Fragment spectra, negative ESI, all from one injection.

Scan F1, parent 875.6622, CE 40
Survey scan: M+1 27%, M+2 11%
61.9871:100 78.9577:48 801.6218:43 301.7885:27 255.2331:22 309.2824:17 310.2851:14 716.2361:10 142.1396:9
Ion formula probably C48H93NO10P-. The selected precursor is its M+1 isotope peak. Retention time: 7.1 min.

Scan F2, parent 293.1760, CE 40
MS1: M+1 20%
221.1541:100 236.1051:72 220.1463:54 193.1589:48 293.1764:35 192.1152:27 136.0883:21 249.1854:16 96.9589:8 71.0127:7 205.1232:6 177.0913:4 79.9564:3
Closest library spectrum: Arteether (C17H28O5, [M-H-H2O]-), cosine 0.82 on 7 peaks; too weak to name it. Candidate ion formulas, none certain: C17H25O4-, score 0.90. Under C17H25O4-: fragments: 249.1854 C16H25O2-, 221.1541 C14H21O2-, 205.1232 C13H17O2-, 193.1589 C13H21O-, 177.0913 C11H13O2-. Mass differences fit CO2 to 249.1854. Retention time: 6.8 min.

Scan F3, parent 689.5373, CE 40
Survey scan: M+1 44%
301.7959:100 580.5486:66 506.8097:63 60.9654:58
Ion formula probably C42H73O7-. Much of the strong signal is not assigned to this ion. Retention time: 7.3 min.

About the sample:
Organism: Homo sapiens; Rickettsia parkeri
Instrument: Thermo Q Exactive HF hybrid Orbitrap
Treatment: Rickettsia parkeri infection
Material: A549 cells
Time: 4 days
Strain: A549
Title: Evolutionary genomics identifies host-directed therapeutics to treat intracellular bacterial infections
